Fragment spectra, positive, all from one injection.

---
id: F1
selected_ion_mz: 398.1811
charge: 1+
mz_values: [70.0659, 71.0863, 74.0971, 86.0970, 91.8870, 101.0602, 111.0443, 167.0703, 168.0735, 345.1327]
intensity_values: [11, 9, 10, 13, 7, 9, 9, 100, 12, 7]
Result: C19H28NO8+; most likely C19H24O8 as [M+NH4]+. No structure assigned. Estimated probability 0.71. RT = 2.2 min.
Candidates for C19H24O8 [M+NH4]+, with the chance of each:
0.07 1,2-bis(4-hydroxy-3,5-dimethoxyphenyl)propane-1,3-diol, COc1cc(C(O)C(CO)c2cc(OC)c(O)c(OC)c2)cc(OC)c1O
0.04 COc1cc(CO)ccc1OC(CO)C(O)c1cc(OC)c(O)c(OC)c1
0.89 other
Peak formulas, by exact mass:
m/z 167.0703 C9H11O3+
m/z 111.0443 C6H7O2+
m/z 101.0602 C5H9O2+
m/z 71.0863 C5H11+

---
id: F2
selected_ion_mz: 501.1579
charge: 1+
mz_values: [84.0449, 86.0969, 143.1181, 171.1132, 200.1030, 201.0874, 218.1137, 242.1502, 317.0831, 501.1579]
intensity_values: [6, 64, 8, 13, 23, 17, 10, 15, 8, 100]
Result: Fragments with one fitting formula: 171.1132 C8H15N2O2+, 143.1181 C7H15N2O+, 86.0969 C5H12N+, 84.0449 C4H6NO+. Often a marker: 86.0969 (leucine or isoleucine immonium); isomers are possible. RT = 2.2 min

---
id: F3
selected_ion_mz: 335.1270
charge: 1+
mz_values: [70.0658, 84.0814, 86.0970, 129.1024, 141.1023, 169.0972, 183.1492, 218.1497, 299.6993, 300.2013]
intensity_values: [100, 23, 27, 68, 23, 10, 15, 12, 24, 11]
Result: C13H23N2O6S+; most likely C13H22N2O6S as [M+H]+. No structure assigned. This scan alone may not settle the call. Estimated probability 0.77. RT = 2.3 min.
Peak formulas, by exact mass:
m/z 183.1492 C10H19N2O+
m/z 169.0972 C8H13N2O2+
m/z 141.1023 C7H13N2O+
m/z 129.1024 C6H13N2O+
m/z 86.0970 C5H12N+
m/z 84.0814 C5H10N+
m/z 70.0658 C4H8N+

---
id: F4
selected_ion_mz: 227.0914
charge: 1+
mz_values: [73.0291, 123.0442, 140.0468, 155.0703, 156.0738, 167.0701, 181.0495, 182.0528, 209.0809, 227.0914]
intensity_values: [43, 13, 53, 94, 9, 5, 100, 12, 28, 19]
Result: Likely COc1cc(C(=O)CCO)cc(OC)c1O (C11H14O5, [M+H]+). Estimated probability 0.73. RT = 2.4 min.
Candidates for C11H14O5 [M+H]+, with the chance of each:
0.73 COc1cc(C(=O)CCO)cc(OC)c1O
0.27 other
Peak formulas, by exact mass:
m/z 227.0914 C11H15O5+ precursor
m/z 209.0809 C11H13O4+ (H2O lost)
m/z 181.0495 C9H9O4+ (C2H6O lost)
m/z 167.0701 C9H11O3+ (C2H4O2 lost)
m/z 155.0703 C8H11O3+ from *c1cc(OC)c(O)c(OC)c1
m/z 140.0468 C7H8O3+•
m/z 123.0442 C7H7O2+
m/z 73.0291 C3H5O2+

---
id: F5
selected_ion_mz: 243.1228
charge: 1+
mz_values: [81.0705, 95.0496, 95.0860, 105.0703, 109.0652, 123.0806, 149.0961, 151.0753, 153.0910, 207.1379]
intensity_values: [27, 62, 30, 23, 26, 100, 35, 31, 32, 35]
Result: C12H19O5+; most likely C12H18O5 as [M+H]+. No structure assigned. Estimated probability 0.86. RT = 2.4 min.
Peak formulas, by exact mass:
m/z 153.0910 C9H13O2+ (C3H6O3 lost)
m/z 151.0753 C9H11O2+ (C3H8O3 lost)
m/z 149.0961 C10H13O+ (C2H6O4 lost)
m/z 123.0806 C8H11O+
m/z 109.0652 C7H9O+
m/z 105.0703 C8H9+
m/z 95.0860 C7H11+
m/z 95.0496 C6H7O+
m/z 81.0705 C6H9+

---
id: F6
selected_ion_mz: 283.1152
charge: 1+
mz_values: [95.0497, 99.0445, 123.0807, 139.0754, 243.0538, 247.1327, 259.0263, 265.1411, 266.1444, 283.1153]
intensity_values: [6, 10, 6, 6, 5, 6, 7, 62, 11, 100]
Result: Tentative composition C12H20NaO6+. This ion alone may not settle the call. RT = 2.4 min

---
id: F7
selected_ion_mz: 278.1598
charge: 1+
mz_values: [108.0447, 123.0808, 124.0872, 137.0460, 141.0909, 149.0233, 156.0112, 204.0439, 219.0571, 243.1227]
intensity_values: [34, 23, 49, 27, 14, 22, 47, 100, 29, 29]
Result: Ion formula C12H24NO6+; adduct and structure open. This scan alone may not settle the call. RT = 2.4 min

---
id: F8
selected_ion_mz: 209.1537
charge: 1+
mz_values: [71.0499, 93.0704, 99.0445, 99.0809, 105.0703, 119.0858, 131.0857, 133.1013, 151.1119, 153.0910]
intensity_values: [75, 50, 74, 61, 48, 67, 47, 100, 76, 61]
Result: C13H21O2+; most likely C13H20O2 as [M+H]+. No structure assigned. Estimated probability 0.78. RT = 2.5 min.
Candidates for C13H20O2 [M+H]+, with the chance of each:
0.11 CC(=O)C=CC12OC1(C)CCCC2(C)C
0.09 3,5,5-trimethyl-4-(3-oxobutyl)cyclohex-2-en-1-one, CC(=O)CCC1C(C)=CC(=O)CC1(C)C
0.80 other
Peak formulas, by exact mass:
m/z 153.0910 C9H13O2+ (C4H8 lost)
m/z 151.1119 C10H15O+ (C3H6O lost)
m/z 133.1013 C10H13+ (C3H8O2 lost)
m/z 131.0857 C10H11+ (C3H10O2 lost)
m/z 119.0858 C9H11+ (C4H10O2 lost)
m/z 105.0703 C8H9+
m/z 99.0809 C6H11O+
m/z 99.0445 C5H7O2+
m/z 93.0704 C7H9+
m/z 71.0499 C4H7O+

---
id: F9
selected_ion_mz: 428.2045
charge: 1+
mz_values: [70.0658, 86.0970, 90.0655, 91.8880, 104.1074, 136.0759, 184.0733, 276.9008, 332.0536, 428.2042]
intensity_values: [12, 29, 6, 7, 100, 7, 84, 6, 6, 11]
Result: Likely the lipid LPC 9:1;O2 (C17H34NO9P, [M+H]+). Estimated probability 0.85. RT = 2.6 min.
Peak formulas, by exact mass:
m/z 428.2042 C17H35NO9P+ precursor
m/z 184.0733 C5H15NO4P+
m/z 136.0759 C8H10NO+
m/z 104.1074 C5H14NO+
m/z 86.0970 C5H12N+
m/z 70.0658 C4H8N+

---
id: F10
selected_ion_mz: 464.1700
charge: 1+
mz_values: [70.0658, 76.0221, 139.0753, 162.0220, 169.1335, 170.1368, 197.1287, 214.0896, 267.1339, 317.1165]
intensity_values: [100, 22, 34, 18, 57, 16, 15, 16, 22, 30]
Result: C18H30N3O9S+; most likely C18H29N3O9S as [M+H]+. No structure assigned. This scan alone may not settle the call. Estimated probability 0.87. RT = 2.6 min.
Peak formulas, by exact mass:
m/z 317.1165 C13H21N2O5S+
m/z 267.1339 C13H19N2O4+
m/z 214.0896 C10H16NO2S+
m/z 197.1287 C10H17N2O2+
m/z 169.1335 C9H17N2O+
m/z 162.0220 C5H8NO3S+
m/z 139.0753 C8H11O2+
m/z 76.0221 C2H6NS+
m/z 70.0658 C4H8N+

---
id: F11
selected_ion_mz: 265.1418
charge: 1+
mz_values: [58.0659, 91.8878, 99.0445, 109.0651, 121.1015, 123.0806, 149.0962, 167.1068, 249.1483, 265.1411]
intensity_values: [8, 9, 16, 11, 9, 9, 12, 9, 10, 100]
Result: Fragments with one fitting formula: 149.0962 C10H13O+, 123.0806 C8H11O+, 121.1015 C9H13+, 109.0651 C7H9O+, 99.0445 C5H7O2+. RT = 2.7 min

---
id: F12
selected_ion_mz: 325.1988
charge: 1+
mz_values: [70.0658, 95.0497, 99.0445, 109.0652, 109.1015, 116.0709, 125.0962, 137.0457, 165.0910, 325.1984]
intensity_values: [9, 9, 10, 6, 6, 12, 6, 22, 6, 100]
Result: Fragments with one fitting formula: 137.0457 C5H5N4O+, 125.0962 C8H13O+, 116.0709 C5H10NO2+, 109.1015 C8H13+, 109.0652 C7H9O+, 99.0445 C5H7O2+, 95.0497 C6H7O+. RT = 2.8 min

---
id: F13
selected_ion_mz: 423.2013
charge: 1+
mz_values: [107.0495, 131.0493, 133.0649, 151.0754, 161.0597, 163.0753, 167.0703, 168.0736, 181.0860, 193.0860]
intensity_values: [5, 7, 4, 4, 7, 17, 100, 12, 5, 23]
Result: Tentatively 5,5'-Dimethoxysecoisolariciresinol, COc1cc(CC(CO)C(CO)Cc2cc(OC)c(O)c(OC)c2)cc(OC)c1O (C22H30O8, [M+H]+). Class: Dibenzylbutane lignans. Estimated probability 0.56. RT = 2.9 min.
Candidates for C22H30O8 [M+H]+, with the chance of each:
0.56 5,5'-Dimethoxysecoisolariciresinol, COc1cc(CC(CO)C(CO)Cc2cc(OC)c(O)c(OC)c2)cc(OC)c1O
0.04 COc1cc(CC(O)C(O)CC(O)CCc2cc(OC)c(O)c(OC)c2)ccc1O
0.40 other
Peak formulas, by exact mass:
m/z 193.0860 C11H13O3+
m/z 181.0860 C10H13O3+
m/z 167.0703 C9H11O3+
m/z 163.0753 C10H11O2+
m/z 161.0597 C10H9O2+
m/z 151.0754 C9H11O2+
m/z 133.0649 C9H9O+
m/z 131.0493 C9H7O+
m/z 107.0495 C7H7O+

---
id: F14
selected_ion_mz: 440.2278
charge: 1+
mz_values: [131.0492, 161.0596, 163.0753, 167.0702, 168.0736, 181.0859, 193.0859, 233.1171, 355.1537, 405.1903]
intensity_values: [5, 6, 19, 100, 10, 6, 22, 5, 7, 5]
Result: Tentatively 5,5'-Dimethoxysecoisolariciresinol, COc1cc(CC(CO)C(CO)Cc2cc(OC)c(O)c(OC)c2)cc(OC)c1O (C22H30O8, [M+NH4]+). Class: Dibenzylbutane lignans. Estimated probability 0.54. RT = 3.0 min.
Candidates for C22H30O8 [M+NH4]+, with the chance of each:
0.54 5,5'-Dimethoxysecoisolariciresinol, COc1cc(CC(CO)C(CO)Cc2cc(OC)c(O)c(OC)c2)cc(OC)c1O
0.46 other
Peak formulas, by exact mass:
m/z 405.1903 C22H29O7+ (H2O + NH3 lost)
m/z 355.1537 C21H23O5+ (CH11NO3 lost)
m/z 233.1171 C14H17O3+
m/z 193.0859 C11H13O3+
m/z 181.0859 C10H13O3+
m/z 167.0702 C9H11O3+
m/z 163.0753 C10H11O2+
m/z 161.0596 C10H9O2+
m/z 131.0492 C9H7O+

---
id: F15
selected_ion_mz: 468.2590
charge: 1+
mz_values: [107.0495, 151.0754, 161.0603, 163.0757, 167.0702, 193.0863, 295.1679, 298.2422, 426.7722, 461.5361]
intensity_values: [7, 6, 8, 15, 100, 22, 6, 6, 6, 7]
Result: C24H38NO8+; most likely C24H34O8 as [M+NH4]+. No structure assigned. Estimated probability 0.89. RT = 3.0 min.
Candidates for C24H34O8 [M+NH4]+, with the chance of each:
0.09 COCC(Cc1cc(OC)c(O)c(OC)c1)C(COC)Cc1cc(OC)c(O)c(OC)c1 (in silico)
0.06 COc1cc(CC(CCO)C(O)CC(O)CCc2cc(OC)c(O)c(OC)c2)ccc1O
0.85 other
Peak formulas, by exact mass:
m/z 193.0863 C11H13O3+
m/z 167.0702 C9H11O3+
m/z 163.0757 C10H11O2+
m/z 161.0603 C10H9O2+
m/z 151.0754 C9H11O2+
m/z 107.0495 C7H7O+

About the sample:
Sample origin: Homo sapiens
Instrument: Q Exactive
Study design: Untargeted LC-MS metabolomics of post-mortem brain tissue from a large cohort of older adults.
Material: brain tissue
Data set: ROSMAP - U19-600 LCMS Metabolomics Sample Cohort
Keywords: brain
